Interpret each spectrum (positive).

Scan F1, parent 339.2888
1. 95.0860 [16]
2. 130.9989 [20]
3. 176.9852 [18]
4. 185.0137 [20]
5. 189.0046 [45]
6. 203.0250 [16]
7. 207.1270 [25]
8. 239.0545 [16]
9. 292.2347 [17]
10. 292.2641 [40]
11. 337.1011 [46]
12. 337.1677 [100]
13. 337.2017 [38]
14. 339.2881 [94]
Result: Best ion formula, uncertain: C21H39O3+. May be an in-source fragment. Some main peaks are unassigned, so the spectrum may be mixed. tR 579 s.

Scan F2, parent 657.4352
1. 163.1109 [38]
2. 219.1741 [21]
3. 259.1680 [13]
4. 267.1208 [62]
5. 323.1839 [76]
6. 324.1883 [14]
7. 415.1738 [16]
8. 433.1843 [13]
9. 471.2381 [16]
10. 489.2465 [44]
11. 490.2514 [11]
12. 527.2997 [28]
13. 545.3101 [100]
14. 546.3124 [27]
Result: Assigned ions: 545.3101 C31H45O8+, 527.2997 C31H43O7+, 489.2465 C27H37O8+, 323.1839 C18H27O5+, 267.1208 C14H19O5+, 163.1109 C11H15O+. Tentatively CC(C)(C)c1cc(CCC(=O)OCC(CO)(CO)COC(=O)CCc2cc(C(C)(C)C)c(O)c(C(C)(C)C)c2)cc(C(C)(C)C)c1O or a related isomer (C39H60O8, [M+H]+). Likely class: Benzene and substituted derivatives. Confidence 0.52. tR 586 s.
Structure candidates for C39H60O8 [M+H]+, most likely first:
  CC(C)(C)c1cc(CCC(=O)OCC(CO)(CO)COC(=O)CCc2cc(C(C)(C)C)c(O)c(C(C)(C)C)c2)cc(C(C)(C)C)c1O, p=0.36
  CC(C)(C)c1cc(CCC(=O)OCC(C)(COC(=O)CCc2cc(C(C)(C)C)c(O)c(C(C)(C)C)c2)C(O)O)cc(C(C)(C)C)c1O, p=0.04
  not listed, p=0.60

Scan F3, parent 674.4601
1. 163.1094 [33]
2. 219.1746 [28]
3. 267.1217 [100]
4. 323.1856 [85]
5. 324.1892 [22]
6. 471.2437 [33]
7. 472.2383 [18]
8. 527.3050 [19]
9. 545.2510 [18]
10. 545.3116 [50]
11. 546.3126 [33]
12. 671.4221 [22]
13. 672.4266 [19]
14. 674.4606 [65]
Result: Best ion formula, uncertain: C39H64NO8+. Another ion of the same compound would help confirm this. Confidence 0.84. tR 587 s.

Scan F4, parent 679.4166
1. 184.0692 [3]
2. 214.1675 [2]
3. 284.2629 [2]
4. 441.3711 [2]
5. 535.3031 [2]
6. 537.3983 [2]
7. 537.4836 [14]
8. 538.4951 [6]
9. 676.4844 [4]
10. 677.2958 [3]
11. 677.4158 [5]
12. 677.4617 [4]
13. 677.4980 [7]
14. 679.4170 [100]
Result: Ion formula C39H60NaO8+; adduct and structure open. Another ion of the same compound would help confirm this. tR 588 s.

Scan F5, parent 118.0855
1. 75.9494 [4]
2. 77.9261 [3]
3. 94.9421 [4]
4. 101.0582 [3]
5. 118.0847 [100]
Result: Ion formula C5H12NO2+; adduct and structure open. tR 588 s.

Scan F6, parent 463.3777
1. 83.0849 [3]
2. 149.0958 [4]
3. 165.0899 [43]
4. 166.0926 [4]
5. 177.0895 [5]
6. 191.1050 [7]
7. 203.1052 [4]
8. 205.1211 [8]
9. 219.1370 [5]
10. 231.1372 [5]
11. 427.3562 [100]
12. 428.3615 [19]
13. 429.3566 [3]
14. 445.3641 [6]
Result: Peaks explained: 445.3641 C29H49O3+, 427.3562 C29H47O2+, 205.1211 C13H17O2+, 191.1050 C12H15O2+, 177.0895 C11H13O2+, 165.0899 C10H13O2+. Tentatively Cc1c(C)c2c(c(C)c1O)CCC(C)(CCCC(C)CCCC(C)(O)CCCC(C)(C)O)O2 or a related isomer (C29H50O4, [M+H]+). Likely class: Prenol lipids. Confidence 0.51. tR 589 s.
Structure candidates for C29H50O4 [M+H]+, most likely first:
  Cc1c(C)c2c(c(C)c1O)CCC(C)(CCCC(C)CCCC(C)(O)CCCC(C)(C)O)O2, p=0.37
  CC1=C(C)C(=O)C(CCC(C)(O)CCCC(C)CCCC(C)CCCC(C)(C)O)=C(C)C1=O, p=0.10
  Cc1c(C)c2c(c(C)c1O)CCC(C)(CCCC(C)CC(O)CC(C)CCCC(C)(C)O)O2, p=0.09
  Cc1c(C)c2c(c(C)c1O)CC(O)C(C)(CCCC(C)CCCC(C)CCCC(C)CO)O2 (in silico), p=0.04
  not listed, p=0.40

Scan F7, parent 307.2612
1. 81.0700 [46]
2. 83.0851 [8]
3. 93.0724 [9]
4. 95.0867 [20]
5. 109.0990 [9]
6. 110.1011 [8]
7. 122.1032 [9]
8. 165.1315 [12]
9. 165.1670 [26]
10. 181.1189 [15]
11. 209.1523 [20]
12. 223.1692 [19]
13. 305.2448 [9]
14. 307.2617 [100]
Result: Assigned ions: 209.1523 C13H21O2+, 81.0700 C6H9+. Best ion formula, uncertain: C20H35O2+. tR 593 s.

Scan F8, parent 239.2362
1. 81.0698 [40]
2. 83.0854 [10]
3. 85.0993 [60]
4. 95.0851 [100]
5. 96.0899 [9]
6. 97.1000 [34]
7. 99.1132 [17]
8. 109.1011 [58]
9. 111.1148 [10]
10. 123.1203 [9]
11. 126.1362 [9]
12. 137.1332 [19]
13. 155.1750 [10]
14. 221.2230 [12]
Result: Likely formula C16H32O2 ([M+H-H2O]+, ion C16H31O+). Likely class: Fatty Acyls. This scan alone may not settle the call. Confidence 0.85. tR 604 s.
Structure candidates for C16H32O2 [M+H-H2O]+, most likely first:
  Palmitic acid, CCCCCCCCCCCCCCCC(=O)O, p=0.42
  2,3-dimethyltetradecanoic acid, CCCCCCCCCCCC(C)C(C)C(=O)O, p=0.03
  not listed, p=0.55

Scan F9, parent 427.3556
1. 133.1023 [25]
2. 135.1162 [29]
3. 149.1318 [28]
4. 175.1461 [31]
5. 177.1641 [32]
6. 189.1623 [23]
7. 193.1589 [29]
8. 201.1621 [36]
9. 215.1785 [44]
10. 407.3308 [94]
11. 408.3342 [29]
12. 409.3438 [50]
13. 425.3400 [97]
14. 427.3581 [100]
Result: Fragment formulas: 409.3438 C29H45O+, 215.1785 C16H23+, 201.1621 C15H21+. Ion formula C29H47O2+; adduct and structure open. tR 606 s.

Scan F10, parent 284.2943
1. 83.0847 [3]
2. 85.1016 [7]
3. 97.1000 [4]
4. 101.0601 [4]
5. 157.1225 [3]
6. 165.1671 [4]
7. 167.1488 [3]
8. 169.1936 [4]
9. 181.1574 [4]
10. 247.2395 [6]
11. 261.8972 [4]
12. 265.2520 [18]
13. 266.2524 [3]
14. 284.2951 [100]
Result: Ion formula C18H38NO+; adduct and structure open. tR 612 s.

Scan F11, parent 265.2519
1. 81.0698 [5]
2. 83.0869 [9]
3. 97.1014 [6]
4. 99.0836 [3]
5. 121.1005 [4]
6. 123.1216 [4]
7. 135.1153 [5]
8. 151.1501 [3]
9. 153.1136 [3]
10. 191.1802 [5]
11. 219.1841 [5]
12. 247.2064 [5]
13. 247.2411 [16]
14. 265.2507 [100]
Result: Fragments: 247.2411 C18H31+, 97.1014 C7H13+. Ion formula C18H33O+; adduct and structure open. tR 615 s.

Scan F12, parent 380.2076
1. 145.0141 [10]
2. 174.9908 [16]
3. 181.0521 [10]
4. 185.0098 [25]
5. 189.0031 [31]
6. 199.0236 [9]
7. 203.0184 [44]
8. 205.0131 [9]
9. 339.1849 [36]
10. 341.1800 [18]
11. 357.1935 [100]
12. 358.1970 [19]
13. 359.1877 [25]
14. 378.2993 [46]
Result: Likely metal adduct ion. Confidence 0.67. tR 616 s.

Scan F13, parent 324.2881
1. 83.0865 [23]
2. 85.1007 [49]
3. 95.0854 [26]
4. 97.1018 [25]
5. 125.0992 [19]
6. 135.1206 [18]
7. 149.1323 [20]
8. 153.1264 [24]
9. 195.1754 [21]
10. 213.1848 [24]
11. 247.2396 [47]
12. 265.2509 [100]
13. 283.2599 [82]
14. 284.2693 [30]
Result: Fragments: 265.2509 C18H33O+, 85.1007 C6H13+. Best ion formula, uncertain: C20H38NO2+. Confidence 0.64. tR 618 s.

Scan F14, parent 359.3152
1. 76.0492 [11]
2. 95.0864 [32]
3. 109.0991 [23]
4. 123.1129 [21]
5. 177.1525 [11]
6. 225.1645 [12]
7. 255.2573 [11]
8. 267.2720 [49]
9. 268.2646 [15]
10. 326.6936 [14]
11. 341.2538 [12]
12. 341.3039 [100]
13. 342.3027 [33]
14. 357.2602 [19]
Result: A weak lead: MG 18:0, C21H42O4, [M+H]+. Some main peaks are unassigned, so the spectrum may be mixed. tR 622 s.

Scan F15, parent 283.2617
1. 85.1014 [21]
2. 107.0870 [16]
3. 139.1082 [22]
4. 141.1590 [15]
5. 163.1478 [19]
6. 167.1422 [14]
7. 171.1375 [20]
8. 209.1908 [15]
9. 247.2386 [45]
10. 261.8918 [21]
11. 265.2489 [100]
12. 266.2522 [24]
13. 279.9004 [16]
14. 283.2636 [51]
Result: Main product ions: 171.1375 C10H19O2+, 167.1422 C11H19O+, 85.1014 C6H13+. Ion formula C18H35O2+; adduct and structure open. tR 624 s.

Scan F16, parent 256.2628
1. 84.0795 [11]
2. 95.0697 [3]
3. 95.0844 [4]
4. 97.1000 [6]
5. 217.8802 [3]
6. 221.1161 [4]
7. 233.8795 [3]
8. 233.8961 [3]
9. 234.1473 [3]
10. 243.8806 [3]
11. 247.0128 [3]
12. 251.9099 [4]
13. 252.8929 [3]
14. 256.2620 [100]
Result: Likely formula C16H33NO ([M+H]+, ion C16H34NO+). tR 626 s.

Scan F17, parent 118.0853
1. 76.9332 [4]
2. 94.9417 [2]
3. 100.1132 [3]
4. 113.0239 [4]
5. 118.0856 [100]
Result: Best ion formula, uncertain: C5H12NO2+. tR 628 s.

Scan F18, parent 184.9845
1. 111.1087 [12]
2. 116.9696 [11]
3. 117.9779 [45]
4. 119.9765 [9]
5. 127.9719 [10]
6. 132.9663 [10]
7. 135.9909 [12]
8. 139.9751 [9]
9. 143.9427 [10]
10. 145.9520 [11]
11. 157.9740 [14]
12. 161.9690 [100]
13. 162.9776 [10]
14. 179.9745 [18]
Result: Likely inorganic or metal-containing ion. This scan alone may not settle the call. Confidence 0.76. tR 628 s.

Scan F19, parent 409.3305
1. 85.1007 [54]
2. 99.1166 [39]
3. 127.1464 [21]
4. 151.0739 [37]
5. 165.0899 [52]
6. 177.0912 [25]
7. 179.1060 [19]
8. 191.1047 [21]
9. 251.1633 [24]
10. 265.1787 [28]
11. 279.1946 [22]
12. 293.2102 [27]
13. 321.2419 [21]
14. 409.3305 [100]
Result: Best ion formula, uncertain: C25H45O4+. This scan alone may not settle the call. Confidence 0.84. tR 632 s.

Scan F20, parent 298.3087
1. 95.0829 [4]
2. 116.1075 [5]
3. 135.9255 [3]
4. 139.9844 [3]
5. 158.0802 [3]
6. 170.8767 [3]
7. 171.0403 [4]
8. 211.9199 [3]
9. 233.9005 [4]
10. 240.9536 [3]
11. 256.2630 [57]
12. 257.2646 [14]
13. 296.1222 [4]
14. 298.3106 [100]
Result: Likely formula C19H39NO ([M+H]+, ion C19H40NO+). Confidence 0.84. tR 635 s.
Structure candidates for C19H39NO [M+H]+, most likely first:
  Hexadecanoic acid propylamide, CCCCCCCCCCCCCCCC(=O)NCCC, p=0.19
  Palmitoylisopropylamide, CCCCCCCCCCCCCCCC(=O)NC(C)C, p=0.04
  not listed, p=0.77

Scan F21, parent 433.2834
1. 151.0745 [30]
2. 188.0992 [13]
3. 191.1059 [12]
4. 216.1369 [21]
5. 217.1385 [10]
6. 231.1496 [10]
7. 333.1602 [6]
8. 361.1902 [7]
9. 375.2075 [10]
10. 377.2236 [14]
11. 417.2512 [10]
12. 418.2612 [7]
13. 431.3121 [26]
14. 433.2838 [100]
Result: Best ion formula, uncertain: C28H37N2O2+. This scan alone may not settle the call. tR 636 s.

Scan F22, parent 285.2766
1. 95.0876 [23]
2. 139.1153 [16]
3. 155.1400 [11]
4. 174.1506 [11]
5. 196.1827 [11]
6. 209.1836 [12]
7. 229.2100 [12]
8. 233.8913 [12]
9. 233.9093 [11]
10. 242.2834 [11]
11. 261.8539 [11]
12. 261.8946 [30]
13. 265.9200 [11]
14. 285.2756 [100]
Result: Ion formula C18H37O2+; adduct and structure open. This scan alone may not settle the call. Some main peaks are unassigned, so the spectrum may be mixed. tR 659 s.

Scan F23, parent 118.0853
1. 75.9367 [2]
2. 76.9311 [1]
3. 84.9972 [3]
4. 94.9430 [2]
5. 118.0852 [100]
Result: Best ion formula, uncertain: C5H12NO2+. tR 664 s.

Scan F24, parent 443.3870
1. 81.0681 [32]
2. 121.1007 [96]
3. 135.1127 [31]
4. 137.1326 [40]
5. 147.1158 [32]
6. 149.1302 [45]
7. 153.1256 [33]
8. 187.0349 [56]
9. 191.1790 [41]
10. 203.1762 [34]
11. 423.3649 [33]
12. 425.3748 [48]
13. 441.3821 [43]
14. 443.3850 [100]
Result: Ion formula C30H51O2+; adduct and structure open. This scan alone may not settle the call. Some main peaks are unassigned, so the spectrum may be mixed. tR 675 s.

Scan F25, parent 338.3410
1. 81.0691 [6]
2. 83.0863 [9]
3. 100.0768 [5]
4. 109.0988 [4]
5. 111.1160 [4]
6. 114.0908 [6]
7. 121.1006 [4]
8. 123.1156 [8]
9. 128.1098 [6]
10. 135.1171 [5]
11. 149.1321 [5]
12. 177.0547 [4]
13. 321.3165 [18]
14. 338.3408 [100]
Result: Ion formula C22H44NO+; adduct and structure open. This scan alone may not settle the call. tR 681 s.

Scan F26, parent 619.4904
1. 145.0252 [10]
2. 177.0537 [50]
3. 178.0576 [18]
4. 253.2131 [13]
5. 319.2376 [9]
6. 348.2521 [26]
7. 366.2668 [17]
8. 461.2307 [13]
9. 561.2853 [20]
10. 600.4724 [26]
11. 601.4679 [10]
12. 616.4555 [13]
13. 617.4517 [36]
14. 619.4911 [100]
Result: Best ion formula, uncertain: C38H67O6+. tR 689 s.

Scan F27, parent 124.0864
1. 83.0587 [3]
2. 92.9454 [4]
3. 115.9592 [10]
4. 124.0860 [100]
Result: Ion formula C6H10N3+; adduct and structure open. This scan alone may not settle the call. tR 690 s.

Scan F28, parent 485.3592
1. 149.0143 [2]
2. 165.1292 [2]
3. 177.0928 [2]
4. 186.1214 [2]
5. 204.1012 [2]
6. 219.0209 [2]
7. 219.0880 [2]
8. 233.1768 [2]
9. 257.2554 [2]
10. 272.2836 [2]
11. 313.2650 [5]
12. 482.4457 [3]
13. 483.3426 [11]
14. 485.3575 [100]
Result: Best ion formula, uncertain: C29H50NaO4+. Another ion of the same compound would help confirm this. tR 694 s.

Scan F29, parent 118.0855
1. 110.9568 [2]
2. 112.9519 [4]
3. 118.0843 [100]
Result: Best ion formula, uncertain: C5H12NO2+. This scan alone may not settle the call. tR 696 s.

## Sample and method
Organism or sample type: Mus musculus
MS platform: maXis
Material: feces
Data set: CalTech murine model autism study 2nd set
